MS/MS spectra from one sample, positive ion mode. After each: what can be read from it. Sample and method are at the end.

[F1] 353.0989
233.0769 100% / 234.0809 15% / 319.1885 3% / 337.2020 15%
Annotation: Likely formula C18H18O6 ([M+Na]+, ion C18H18NaO6+). Estimated probability 0.74. Eluted at 6.2 min.
Structure candidates for C18H18O6 [M+Na]+, most likely first: 4-(2-hydroxybenzoyl)oxybutyl 2-hydroxybenzoate, O=C(OCCCCOC(=O)c1ccccc1O)c1ccccc1O (in silico): 0.07; 3-(2-hydroxybenzoyl)oxybutyl 2-hydroxybenzoate, CC(CCOC(=O)c1ccccc1O)OC(=O)c1ccccc1O: 0.05; something else: 0.88

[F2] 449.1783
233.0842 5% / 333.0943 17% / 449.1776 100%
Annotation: Tentative composition C21H30NaO9+. A better scan would help confirm this. Estimated probability 0.69. Eluted at 5.1 min.
Peak assignments: 333.0943 C15H18NaO7+; 449.1776 C21H30NaO9+ (precursor)

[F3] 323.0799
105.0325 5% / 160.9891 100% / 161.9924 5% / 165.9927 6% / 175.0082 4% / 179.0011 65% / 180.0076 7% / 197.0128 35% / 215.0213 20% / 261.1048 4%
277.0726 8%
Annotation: Reads as metal adduct ion. Estimated probability 0.71. Eluted at 4.6 min.

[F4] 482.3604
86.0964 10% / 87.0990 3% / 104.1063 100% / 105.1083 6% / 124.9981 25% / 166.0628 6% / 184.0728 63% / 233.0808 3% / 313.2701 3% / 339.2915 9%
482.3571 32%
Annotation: Likely the lipid LPC O-16:0 (C24H52NO6P, [M+H]+). Estimated probability 0.74. Eluted at 6.6 min.
Peak assignments: 86.0964 C5H12N+; 104.1063 C5H14NO+; 124.9981 C2H6O4P+; 482.3571 C24H53NO6P+ (precursor)

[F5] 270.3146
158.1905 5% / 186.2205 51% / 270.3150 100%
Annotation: Ion formula C18H40N+; adduct and structure open. A better scan would help confirm this. Estimated probability 0.95. Eluted at 6.0 min.
Peak assignments: 158.1905 C10H24N+; 186.2205 C12H28N+ (C6H12 lost); 270.3150 C18H40N+ (precursor)

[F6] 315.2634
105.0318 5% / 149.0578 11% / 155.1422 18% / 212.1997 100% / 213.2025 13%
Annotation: Tentatively 2-[3-(decanoylamino)propyl-dimethylazaniumyl]acetate, CCCCCCCCCC(=O)NCCC[N+](C)(C)CC(=O)[O-] (C17H34N2O3, [M+H]+). Estimated probability 0.52. Eluted at 4.5 min.
Peak assignments: 105.0318 C7H5O+; 149.0578 C9H9O2+; 155.1422 C10H19O+; 212.1997 C13H26NO+
Structure candidates for C17H34N2O3 [M+H]+, most likely first: 2-[3-(decanoylamino)propyl-dimethylazaniumyl]acetate, CCCCCCCCCC(=O)NCCC[N+](C)(C)CC(=O)[O-]: 0.52; something else: 0.48

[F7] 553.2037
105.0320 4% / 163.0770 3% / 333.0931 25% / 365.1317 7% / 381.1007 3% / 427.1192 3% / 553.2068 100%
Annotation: Tentative composition C28H34NaO10+. A better scan would help confirm this. Estimated probability 0.73. Eluted at 6.7 min.
Structure candidates for C28H34O10 [M+Na]+, most likely first: bis[2-(2-benzoyloxyethoxy)ethyl] hexanedioate, O=C(CCCCC(=O)OCCOCCOC(=O)c1ccccc1)OCCOCCOC(=O)c1ccccc1: 0.34; something else: 0.66

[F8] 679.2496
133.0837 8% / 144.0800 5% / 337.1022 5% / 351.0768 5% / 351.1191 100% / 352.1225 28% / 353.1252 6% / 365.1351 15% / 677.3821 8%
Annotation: Tentative composition C38H40NaO10+. Estimated probability 0.60. Eluted at 6.4 min.

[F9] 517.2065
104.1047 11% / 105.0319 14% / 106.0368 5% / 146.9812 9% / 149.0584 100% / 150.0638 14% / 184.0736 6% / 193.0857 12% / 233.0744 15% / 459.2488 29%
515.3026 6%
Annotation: Tentative composition C27H33O10+. Likely class: Benzene and substituted derivatives. A better scan would help confirm this. Estimated probability 0.86. Eluted at 6.5 min.
Peak assignments: 105.0319 C7H5O+; 149.0584 C9H9O2+; 193.0857 C11H13O3+
Structure candidates for C27H32O10 [M+H]+, most likely first: O=C(CCCC(=O)OCCOCCOC(=O)c1ccccc1)OCCOCCOC(=O)c1ccccc1 (in silico): 0.12; CC(C)(C(=O)OCCOCCOC(=O)c1ccccc1)C(=O)OCCOCCOC(=O)c1ccccc1 (in silico): 0.03; something else: 0.85

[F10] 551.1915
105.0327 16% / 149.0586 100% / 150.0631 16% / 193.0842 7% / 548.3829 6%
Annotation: Likely formula C30H30O10 ([M+H]+, ion C30H31O10+). Likely class: Benzene and substituted derivatives. A better scan would help confirm this. Estimated probability 0.92. Eluted at 6.7 min.
Peak assignments: 105.0327 C7H5O+; 149.0586 C9H9O2+; 193.0842 C11H13O3+
Structure candidates for C30H30O10 [M+H]+, most likely first: O=C(OCCOCCOC(=O)c1ccccc1C(=O)OCCOCCOC(=O)c1ccccc1)c1ccccc1 (in silico): 0.19; something else: 0.81

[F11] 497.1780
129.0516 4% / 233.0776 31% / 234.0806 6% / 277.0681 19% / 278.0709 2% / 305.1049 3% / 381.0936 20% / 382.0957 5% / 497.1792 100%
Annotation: Likely formula C25H30O9 ([M+Na]+, ion C25H30NaO9+). Likely class: Benzene and substituted derivatives. Estimated probability 0.89. Eluted at 5.7 min.
Peak assignments: 381.0936 C19H18NaO7+; 497.1792 C25H30NaO9+ (precursor)

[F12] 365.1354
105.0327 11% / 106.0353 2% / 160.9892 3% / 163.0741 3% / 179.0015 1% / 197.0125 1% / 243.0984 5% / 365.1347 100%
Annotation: Tentatively Di(propylene glycol) dibenzoate, CC(COCC(C)OC(=O)c1ccccc1)OC(=O)c1ccccc1 (C20H22O5, [M+Na]+). Likely class: Benzene and substituted derivatives. Estimated probability 0.54. Eluted at 6.8 min.
Peak assignments: 105.0327 C7H5O+; 163.0741 C10H11O2+; 365.1347 C20H22NaO5+ (precursor)
Structure candidates for C20H22O5 [M+Na]+, most likely first: Di(propylene glycol) dibenzoate, CC(COCC(C)OC(=O)c1ccccc1)OC(=O)c1ccccc1: 0.54; 2-(2-benzoyloxypropoxy)propyl benzoate, CC(COC(=O)c1ccccc1)OCC(C)OC(=O)c1ccccc1: 0.16; 2-(1-benzoyloxypropan-2-yloxy)propyl benzoate, CC(COC(=O)c1ccccc1)OC(C)COC(=O)c1ccccc1: 0.07; something else: 0.23

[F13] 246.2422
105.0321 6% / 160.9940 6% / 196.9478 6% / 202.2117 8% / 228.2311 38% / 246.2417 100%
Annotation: Tentative composition C14H32NO2+. Estimated probability 0.75. Eluted at 4.5 min.
Peak assignments: 228.2311 C14H30NO+ (H2O lost); 246.2417 C14H32NO2+ (precursor)

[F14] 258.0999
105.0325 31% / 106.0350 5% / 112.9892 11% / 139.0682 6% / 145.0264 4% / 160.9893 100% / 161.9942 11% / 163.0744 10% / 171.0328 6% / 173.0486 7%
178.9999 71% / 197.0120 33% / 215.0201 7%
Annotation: Reads as metal adduct ion. Estimated probability 0.55. Eluted at 4.6 min.

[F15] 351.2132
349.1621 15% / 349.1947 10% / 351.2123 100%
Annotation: Tentative composition C18H32NaO5+. Eluted at 4.2 min.

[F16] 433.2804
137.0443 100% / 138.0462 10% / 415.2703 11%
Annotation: Tentative composition C23H37N4O4+. Estimated probability 0.61. Eluted at 5.5 min.
Peak assignments: 137.0443 C5H5N4O+; 415.2703 C23H35N4O3+ (H2O lost)

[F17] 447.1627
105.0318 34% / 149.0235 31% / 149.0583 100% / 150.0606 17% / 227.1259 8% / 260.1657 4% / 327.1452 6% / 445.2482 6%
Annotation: Tentative composition C23H27O9+. A better scan would help confirm this. Estimated probability 0.85. Eluted at 5.1 min.
Peak assignments: 105.0318 C7H5O+; 149.0235 C8H5O3+; 149.0583 C9H9O2+; 227.1259 C12H19O4+
Structure candidates for C23H26O9 [M+H]+, most likely first: O=C(OCCOCCOCCOCCOC(=O)c1ccccc1C(=O)O)c1ccccc1 (in silico): 0.10; O=C(OCCOCCOC(=O)c1ccccc1C(=O)OCCOCCO)c1ccccc1 (in silico): 0.05; something else: 0.85

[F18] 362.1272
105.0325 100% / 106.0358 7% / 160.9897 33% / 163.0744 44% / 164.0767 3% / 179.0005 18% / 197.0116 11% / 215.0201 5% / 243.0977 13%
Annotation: Tentative formulas, best first: C17H21N3O4P+ (score 0.09, explains 95%). Eluted at 6.8 min.

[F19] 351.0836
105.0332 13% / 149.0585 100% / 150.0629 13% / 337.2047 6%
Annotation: Likely formula C18H16O6 ([M+Na]+, ion C18H16NaO6+). Likely class: Benzene and substituted derivatives. A better scan would help confirm this. Estimated probability 0.90. Eluted at 6.1 min.
Peak assignments: 105.0332 C7H5O+; 149.0585 C9H9O2+

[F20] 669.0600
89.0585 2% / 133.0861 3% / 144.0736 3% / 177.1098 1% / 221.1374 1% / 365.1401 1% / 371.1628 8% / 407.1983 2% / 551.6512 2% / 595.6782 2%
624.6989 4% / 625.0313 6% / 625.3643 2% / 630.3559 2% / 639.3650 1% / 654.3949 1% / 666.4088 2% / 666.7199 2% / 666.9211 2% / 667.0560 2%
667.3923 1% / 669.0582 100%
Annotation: Low-mass fragments fit 144.0736 C5H10N3O2+, 89.0585 C4H9O2+. Often a marker: 89.0585 (polyethylene glycol unit); isomers are possible. Eluted at 6.8 min.

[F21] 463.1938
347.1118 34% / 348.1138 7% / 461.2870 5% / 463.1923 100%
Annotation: Ion formula C22H32NaO9+; adduct and structure open. A better scan would help confirm this. Eluted at 5.3 min.

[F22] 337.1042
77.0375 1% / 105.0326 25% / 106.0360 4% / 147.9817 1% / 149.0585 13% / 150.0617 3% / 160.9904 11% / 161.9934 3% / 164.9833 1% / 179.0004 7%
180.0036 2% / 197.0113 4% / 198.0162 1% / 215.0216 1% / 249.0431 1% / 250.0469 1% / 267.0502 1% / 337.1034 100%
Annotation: [M+Na]+ of C18H18O5, probably Diethylene glycol dibenzoate, O=C(OCCOCCOC(=O)c1ccccc1)c1ccccc1. Likely class: Benzene and substituted derivatives. Estimated probability 0.85. Eluted at 6.0 min.
Peak assignments: 77.0375 C6H5+ phenyl; 105.0326 C7H5O+ benzoyl; 149.0585 C9H9O2+ (piece *CCOC(=O)c1ccccc1); 337.1034 C18H18NaO5+ (precursor)
Structure candidates for C18H18O5 [M+Na]+, most likely first: Diethylene glycol dibenzoate, O=C(OCCOCCOC(=O)c1ccccc1)c1ccccc1: 0.85; something else: 0.15

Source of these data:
Species: Homo sapiens
Instrument: maXis
Study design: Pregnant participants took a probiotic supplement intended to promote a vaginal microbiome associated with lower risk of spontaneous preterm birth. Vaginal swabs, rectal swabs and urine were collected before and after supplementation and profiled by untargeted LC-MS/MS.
Run details: material: vaginal swab; treatment: before probiotic supplement; clinical group: pregnant; method: C18 RP-UHPLC, positive, Bruker maXis Impact
Study: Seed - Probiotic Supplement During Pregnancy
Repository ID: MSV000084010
